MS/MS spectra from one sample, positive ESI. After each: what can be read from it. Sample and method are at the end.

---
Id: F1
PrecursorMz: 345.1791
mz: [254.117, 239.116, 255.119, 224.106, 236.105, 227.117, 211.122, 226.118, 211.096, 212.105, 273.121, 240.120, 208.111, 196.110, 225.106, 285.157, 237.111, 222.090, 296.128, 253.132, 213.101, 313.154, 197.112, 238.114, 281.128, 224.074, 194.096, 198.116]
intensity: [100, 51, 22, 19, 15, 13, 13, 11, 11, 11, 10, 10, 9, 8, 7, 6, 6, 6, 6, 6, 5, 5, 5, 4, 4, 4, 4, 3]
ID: Ion C19H25N2O4+, likely [M+H]+ of C19H24N2O4; structure open. Confidence 0.75. It comes off at 191 s.
Annotated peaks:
  196.110 C14H14N+
  208.111 C15H14N+
  211.096 C11H15O4+
  211.122 C14H15N2+
  212.105 C14H14NO+
  213.101 C13H13N2O+
  224.106 C15H14NO+
  227.117 C14H15N2O+
  236.105 C16H14NO+
  237.111 C13H17O4+
  239.116 C15H15N2O+
  253.132 C16H17N2O+
  254.117 C16H16NO2+
  273.121 C15H17N2O3+
  281.128 C17H17N2O2+
  285.157 C17H21N2O2+
  296.128 C18H18NO3+
  313.154 C18H21N2O3+

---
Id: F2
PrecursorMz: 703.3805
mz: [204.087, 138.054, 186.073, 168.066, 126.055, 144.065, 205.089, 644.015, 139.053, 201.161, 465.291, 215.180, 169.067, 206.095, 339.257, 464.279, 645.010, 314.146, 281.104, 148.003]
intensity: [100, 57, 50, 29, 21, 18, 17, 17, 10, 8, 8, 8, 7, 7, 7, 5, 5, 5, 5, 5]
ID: [M+H]+ of C34H58N2O11S; a weak lead is CC(=O)NC1C(OC2CCC3(C)C(C2)CC(O)C2C3CCC3(C)C(C(C)CCC(=O)NCCS(=O)(=O)O)CCC23)OC(CO)C(O)C1O or something close to it. Confidence 0.52. It comes off at 245 s.
Annotated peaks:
  126.055 C6H8NO2+
  138.054 C7H8NO2+
  144.065 C6H10NO3+
  201.161 C15H21+
  204.087 C8H14NO5+
  206.095 C15H12N+
  465.291 C25H41N2O6+
Possible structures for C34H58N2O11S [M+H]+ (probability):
  CC(=O)NC1C(OC2CCC3(C)C(C2)CC(O)C2C3CCC3(C)C(C(C)CCC(=O)NCCS(=O)(=O)O)CCC23)OC(CO)C(O)C1O: 0.36
  CC(=O)NC1C(OC2CCC3(C)C(CCC4C3CC(O)C3(C)C(C(C)CCC(=O)NCCS(=O)(=O)O)CCC43)C2)OC(CO)C(O)C1O: 0.10
  CC(=O)NC1C(OC2CC3CC(O)CCC3(C)C3CCC4(C)C(C(C)CCC(=O)NCCS(=O)(=O)O)CCC4C23)OC(CO)C(O)C1O (in silico): 0.05
  none of these: 0.49

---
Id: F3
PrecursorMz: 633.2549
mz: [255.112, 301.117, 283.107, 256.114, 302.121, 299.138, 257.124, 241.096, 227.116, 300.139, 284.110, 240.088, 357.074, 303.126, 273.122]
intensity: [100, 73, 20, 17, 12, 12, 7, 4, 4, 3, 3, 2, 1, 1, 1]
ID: Best ion formula, uncertain: C33H37N4O9+. This spectrum alone may not be enough to confirm it. Confidence 0.50. It comes off at 234 s.
Annotated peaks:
  227.116 C14H15N2O+
  241.096 C14H13N2O2+
  255.112 C15H15N2O2+
  283.107 C16H15N2O3+
  299.138 C17H19N2O3+
  301.117 C16H17N2O4+

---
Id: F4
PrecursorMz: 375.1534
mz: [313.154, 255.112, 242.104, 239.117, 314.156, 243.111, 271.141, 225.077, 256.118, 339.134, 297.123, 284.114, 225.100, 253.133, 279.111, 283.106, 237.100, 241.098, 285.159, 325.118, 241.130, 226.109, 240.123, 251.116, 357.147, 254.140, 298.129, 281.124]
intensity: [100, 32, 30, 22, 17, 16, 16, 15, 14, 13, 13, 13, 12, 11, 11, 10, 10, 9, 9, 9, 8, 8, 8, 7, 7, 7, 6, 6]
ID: Best ion formula, uncertain: C19H23N2O6+. Confidence 0.69. It comes off at 248 s.
Annotated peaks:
  225.100 C14H13N2O+
  237.100 C15H13N2O+
  239.117 C15H15N2O+
  241.130 C15H17N2O+
  243.111 C14H15N2O2+
  251.116 C16H15N2O+
  253.133 C16H17N2O+
  255.112 C15H15N2O2+
  271.141 C16H19N2O2+
  279.111 C17H15N2O2+
  283.106 C16H15N2O3+
  285.159 C17H21N2O2+
  297.123 C17H17N2O3+
  313.154 C18H21N2O3+
  325.118 C18H17N2O4+
  339.134 C19H19N2O4+

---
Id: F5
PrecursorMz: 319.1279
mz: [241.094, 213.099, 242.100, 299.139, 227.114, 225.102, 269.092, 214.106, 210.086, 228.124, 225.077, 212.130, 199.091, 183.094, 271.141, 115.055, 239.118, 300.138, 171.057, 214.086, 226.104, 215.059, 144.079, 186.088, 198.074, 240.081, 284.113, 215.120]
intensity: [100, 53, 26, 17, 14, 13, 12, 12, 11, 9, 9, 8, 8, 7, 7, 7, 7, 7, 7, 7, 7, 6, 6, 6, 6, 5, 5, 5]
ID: Best ion formula, uncertain: C16H19N2O5+. This scan alone may not settle the call. Confidence 0.87. It comes off at 250 s.
Annotated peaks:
  144.079 C10H10N+
  198.074 C9H12NO4+
  213.099 C13H13N2O+
  214.086 C13H12NO2+
  214.106 C10H16NO4+
  225.102 C14H13N2O+
  226.104 C11H16NO4+
  239.118 C15H15N2O+
  241.094 C14H13N2O2+
  269.092 C15H13N2O3+

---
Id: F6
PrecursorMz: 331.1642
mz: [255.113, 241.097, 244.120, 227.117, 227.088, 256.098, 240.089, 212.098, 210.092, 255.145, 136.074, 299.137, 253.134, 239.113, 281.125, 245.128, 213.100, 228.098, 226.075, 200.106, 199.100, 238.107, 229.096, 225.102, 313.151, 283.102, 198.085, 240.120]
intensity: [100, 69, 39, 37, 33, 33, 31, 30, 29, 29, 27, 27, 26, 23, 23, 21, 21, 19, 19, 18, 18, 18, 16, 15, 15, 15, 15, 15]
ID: Ion C18H23N2O4+, likely [M+H]+ of C18H22N2O4; structure open. Confidence 0.78. It comes off at 239 s.
Annotated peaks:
  136.074 C8H10NO+
  200.106 C13H14NO+
  210.092 C14H12NO+
  213.100 C13H13N2O+
  225.102 C14H13N2O+
  227.117 C14H15N2O+
  229.096 C13H13N2O2+
  238.107 C12H16NO4+
  240.120 C12H18NO4+
  241.097 C14H13N2O2+
  245.128 C14H17N2O2+
  255.113 C15H15N2O2+
  281.125 C17H17N2O2+
  299.137 C17H19N2O3+
  313.151 C18H21N2O3+

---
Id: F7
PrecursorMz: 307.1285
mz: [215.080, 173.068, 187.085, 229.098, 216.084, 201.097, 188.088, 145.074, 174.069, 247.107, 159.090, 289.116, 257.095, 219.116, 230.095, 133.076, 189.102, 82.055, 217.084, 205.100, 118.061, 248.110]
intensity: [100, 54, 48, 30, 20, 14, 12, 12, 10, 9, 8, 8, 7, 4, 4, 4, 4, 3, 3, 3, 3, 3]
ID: Best ion formula, uncertain: C15H19N2O5+. Confidence 0.67. It comes off at 142 s.
Annotated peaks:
  145.074 C9H9N2+
  159.090 C10H11N2+
  187.085 C11H11N2O+
  215.080 C12H11N2O2+
  247.107 C13H15N2O3+
  289.116 C15H17N2O4+

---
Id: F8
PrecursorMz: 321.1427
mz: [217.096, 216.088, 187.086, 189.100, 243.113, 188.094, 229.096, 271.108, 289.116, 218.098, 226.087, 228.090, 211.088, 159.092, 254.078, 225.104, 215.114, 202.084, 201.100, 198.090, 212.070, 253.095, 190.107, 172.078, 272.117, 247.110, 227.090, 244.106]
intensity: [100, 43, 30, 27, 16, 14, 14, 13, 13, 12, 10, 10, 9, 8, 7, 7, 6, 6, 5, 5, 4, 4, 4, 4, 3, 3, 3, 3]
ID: Ion C16H21N2O5+, likely [M+H]+ of C16H20N2O5; structure open. Confidence 0.80. It comes off at 163 s.
Annotated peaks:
  187.086 C11H11N2O+
  189.100 C11H13N2O+
  190.107 C8H16NO4+
  198.090 C13H12NO+
  201.100 C12H13N2O+
  202.084 C12H12NO2+
  212.070 C13H10NO2+
  217.096 C12H13N2O2+
  229.096 C13H13N2O2+
  243.113 C14H15N2O2+
  253.095 C15H13N2O2+
  254.078 C15H12NO3+
  271.108 C15H15N2O3+
  289.116 C15H17N2O4+

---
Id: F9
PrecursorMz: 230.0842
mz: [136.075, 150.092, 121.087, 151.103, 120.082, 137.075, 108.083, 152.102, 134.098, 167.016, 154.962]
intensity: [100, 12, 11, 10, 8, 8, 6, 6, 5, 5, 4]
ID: Best ion formula, uncertain: C10H16NO3S+. This spectrum alone may not be enough to confirm it. Confidence 0.79. It comes off at 88 s.
Annotated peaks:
  136.075 C8H10NO+
  167.016 C8H7O2S+
Possible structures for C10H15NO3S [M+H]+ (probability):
  4-methoxy-3,5-dimethyl-2-(methylsulfonylmethyl)pyridine, COc1c(C)cnc(CS(C)(=O)=O)c1C: 0.47
  none of these: 0.53

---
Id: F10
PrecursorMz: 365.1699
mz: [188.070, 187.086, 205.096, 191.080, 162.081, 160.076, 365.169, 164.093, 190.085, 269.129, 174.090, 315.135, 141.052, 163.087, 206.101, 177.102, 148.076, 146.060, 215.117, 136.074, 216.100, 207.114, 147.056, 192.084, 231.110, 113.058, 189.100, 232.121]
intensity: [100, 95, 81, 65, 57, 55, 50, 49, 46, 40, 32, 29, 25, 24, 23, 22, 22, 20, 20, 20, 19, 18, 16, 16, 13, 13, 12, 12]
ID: Best ion formula, uncertain: C18H25N2O6+. This ion alone may not settle the call. Confidence 0.86. It comes off at 249 s.
Annotated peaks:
  136.074 C8H10NO+
  146.060 C9H8NO+
  147.056 C8H7N2O+
  148.076 C9H10NO+
  160.076 C10H10NO+
  174.090 C11H12NO+
  177.102 C10H13N2O+
  187.086 C11H11N2O+
  188.070 C11H10NO2+
  189.100 C11H13N2O+
  190.085 C11H12NO2+
  191.080 C10H11N2O2+
  205.096 C11H13N2O2+
  207.114 C16H15+
  215.117 C13H15N2O+
  216.100 C13H14NO2+
  231.110 C13H15N2O2+
  269.129 C16H17N2O2+
  315.135 C17H19N2O4+
  365.169 C18H25N2O6+ precursor

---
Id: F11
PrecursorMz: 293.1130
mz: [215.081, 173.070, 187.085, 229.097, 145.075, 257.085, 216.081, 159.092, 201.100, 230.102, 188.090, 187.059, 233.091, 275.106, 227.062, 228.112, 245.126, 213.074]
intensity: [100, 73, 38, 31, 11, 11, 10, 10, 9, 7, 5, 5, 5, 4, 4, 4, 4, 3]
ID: Ion C14H17N2O5+, likely [M+H]+ of C14H16N2O5; structure open. Confidence 0.86. It comes off at 66 s.
Annotated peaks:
  145.075 C9H9N2+
  159.092 C10H11N2+
  173.070 C10H9N2O+
  187.059 C8H11O5+
  187.085 C11H11N2O+
  201.100 C12H13N2O+
  215.081 C12H11N2O2+
  229.097 C13H13N2O2+
  233.091 C12H13N2O3+

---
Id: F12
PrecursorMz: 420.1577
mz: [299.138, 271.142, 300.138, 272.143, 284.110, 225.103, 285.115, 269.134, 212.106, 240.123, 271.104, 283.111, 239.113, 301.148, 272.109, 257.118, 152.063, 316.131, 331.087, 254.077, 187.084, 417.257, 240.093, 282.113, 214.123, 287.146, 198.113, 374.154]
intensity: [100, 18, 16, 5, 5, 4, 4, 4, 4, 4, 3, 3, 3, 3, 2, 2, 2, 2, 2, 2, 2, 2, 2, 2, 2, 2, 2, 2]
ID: Ion C20H26N3O5S+, likely [M+H]+ of C20H25N3O5S; structure open. Confidence 0.74. It comes off at 243 s.
Annotated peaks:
  271.142 C16H19N2O2+
  284.110 C17H18NOS+
  299.138 C17H19N2O3+

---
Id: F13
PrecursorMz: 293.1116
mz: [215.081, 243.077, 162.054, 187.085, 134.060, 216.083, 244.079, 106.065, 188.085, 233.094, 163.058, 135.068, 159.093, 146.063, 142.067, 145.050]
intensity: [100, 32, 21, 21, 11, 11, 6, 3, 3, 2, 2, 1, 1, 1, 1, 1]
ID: Ion C14H17N2O5+, likely [M+H]+ of C14H16N2O5; structure open. Confidence 0.88. It comes off at 183 s.
Annotated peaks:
  134.060 C8H8NO+
  162.054 C9H8NO2+
  187.085 C11H11N2O+
  215.081 C12H11N2O2+
  243.077 C13H11N2O3+

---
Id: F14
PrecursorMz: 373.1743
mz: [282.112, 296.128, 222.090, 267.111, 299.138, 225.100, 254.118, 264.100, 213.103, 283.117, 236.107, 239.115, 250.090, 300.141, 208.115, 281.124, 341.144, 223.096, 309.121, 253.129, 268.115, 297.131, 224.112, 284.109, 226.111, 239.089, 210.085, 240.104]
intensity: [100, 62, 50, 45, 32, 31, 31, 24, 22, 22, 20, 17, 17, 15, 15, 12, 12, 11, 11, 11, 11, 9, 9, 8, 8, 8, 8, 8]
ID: Best ion formula, uncertain: C20H25N2O5+. Confidence 0.87. It comes off at 198 s.
Annotated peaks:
  222.090 C15H12NO+
  225.100 C14H13N2O+
  236.107 C16H14NO+
  239.089 C12H15O5+
  239.115 C15H15N2O+
  264.100 C17H14NO2+
  267.111 C16H15N2O2+
  282.112 C17H16NO3+
  296.128 C18H18NO3+
  299.138 C17H19N2O3+
  309.121 C18H17N2O3+

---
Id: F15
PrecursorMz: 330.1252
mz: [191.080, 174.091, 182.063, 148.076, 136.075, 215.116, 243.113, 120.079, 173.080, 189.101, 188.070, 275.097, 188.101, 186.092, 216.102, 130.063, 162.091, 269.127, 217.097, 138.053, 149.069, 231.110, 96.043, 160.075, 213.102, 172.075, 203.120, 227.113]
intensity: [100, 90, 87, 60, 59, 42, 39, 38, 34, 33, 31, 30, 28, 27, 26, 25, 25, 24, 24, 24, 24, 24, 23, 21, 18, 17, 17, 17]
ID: Tentatively Ufiprazole, COc1ccc2nc(SCc3ncc(C)c(OC)c3C)[nH]c2c1 (C17H19N3O2S, [M+H]+). Confidence 0.53. It comes off at 223 s.
Annotated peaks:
  96.043 C5H6NO+
  120.079 C8H10N+
  136.075 C8H10NO+
  138.053 C7H8NO2+
  148.076 C9H10NO+
  149.069 C8H9N2O+
  160.075 C10H10NO+
  162.091 C10H12NO+
  172.075 C11H10NO+
  174.091 C11H12NO+
  182.063 C9H12NOS+
  188.070 C11H10NO2+
  189.101 C11H13N2O+
  191.080 C10H11N2O2+
  213.102 C13H13N2O+
  215.116 C13H15N2O+
  216.102 C13H14NO2+
  231.110 C13H15N2O2+
  269.127 C16H17N2O2+
Possible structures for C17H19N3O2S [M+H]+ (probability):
  Ufiprazole, COc1ccc2nc(SCc3ncc(C)c(OC)c3C)[nH]c2c1: 0.53
  COc1c(C)cnc(CSC2=Nc3nc(CO)ccc3C2)c1C: 0.03
  none of these: 0.44

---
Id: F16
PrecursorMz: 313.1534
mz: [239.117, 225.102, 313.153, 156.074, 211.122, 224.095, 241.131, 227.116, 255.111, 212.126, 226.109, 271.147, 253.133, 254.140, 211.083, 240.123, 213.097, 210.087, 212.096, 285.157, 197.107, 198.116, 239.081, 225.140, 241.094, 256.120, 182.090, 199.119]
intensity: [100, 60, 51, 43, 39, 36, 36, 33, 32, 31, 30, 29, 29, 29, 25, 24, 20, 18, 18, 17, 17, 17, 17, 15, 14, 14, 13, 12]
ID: Ion C18H21N2O3+, likely [M+H]+ of C18H20N2O3; structure open. Confidence 0.75. It comes off at 235 s.
Annotated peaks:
  197.107 C13H13N2+
  211.122 C14H15N2+
  225.102 C14H13N2O+
  227.116 C14H15N2O+
  239.081 C14H11N2O2+
  239.117 C15H15N2O+
  241.094 C14H13N2O2+
  241.131 C15H17N2O+
  253.133 C16H17N2O+
  255.111 C15H15N2O2+
  285.157 C17H21N2O2+
  313.153 C18H21N2O3+ precursor

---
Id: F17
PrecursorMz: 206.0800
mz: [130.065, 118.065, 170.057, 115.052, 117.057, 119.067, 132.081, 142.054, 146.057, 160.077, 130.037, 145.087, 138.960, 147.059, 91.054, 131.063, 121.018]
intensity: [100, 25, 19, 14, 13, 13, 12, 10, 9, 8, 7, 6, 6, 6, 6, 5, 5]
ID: Precursor loses 2 H2O to 170.057. Tentative formulas, best first: C11H12NO3+, score 0.94. Top candidate: [M+H]+ of C11H11NO3. Assuming C11H12NO3+: assigned ions: 132.081 C9H10N+, 130.065 C9H8N+, 118.065 C8H8N+, 91.054 C7H7+. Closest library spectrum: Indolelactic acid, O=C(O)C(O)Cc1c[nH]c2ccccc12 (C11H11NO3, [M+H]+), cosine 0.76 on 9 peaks; too weak to name it. It comes off at 175 s.

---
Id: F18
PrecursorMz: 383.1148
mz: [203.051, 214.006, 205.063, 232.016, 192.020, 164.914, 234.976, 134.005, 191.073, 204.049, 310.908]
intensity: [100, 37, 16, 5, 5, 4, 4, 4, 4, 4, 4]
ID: Best ion formula, uncertain: C12H24NaO12+. This ion alone may not settle the call. Confidence 0.52. It comes off at 18 s.
Annotated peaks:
  203.051 C6H12NaO6+

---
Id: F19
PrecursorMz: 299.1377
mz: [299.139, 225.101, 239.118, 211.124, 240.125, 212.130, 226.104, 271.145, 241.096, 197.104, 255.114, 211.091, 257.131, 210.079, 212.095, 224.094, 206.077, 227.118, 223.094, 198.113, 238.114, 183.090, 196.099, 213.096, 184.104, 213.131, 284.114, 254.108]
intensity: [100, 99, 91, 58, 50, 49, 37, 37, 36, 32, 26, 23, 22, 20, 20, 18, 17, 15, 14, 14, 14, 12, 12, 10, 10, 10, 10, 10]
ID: Ion C17H19N2O3+, likely [M+H]+ of C17H18N2O3; structure open. Confidence 0.76. It comes off at 210 s.
Annotated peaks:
  183.090 C12H11N2+
  225.101 C14H13N2O+
  227.118 C14H15N2O+
  239.118 C15H15N2O+
  241.096 C14H13N2O2+
  299.139 C17H19N2O3+ precursor

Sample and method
Organism or sample type: Homo sapiens
Acquired on: maXis
Run details: material: plasma
Project: S aureus infection biomarkers
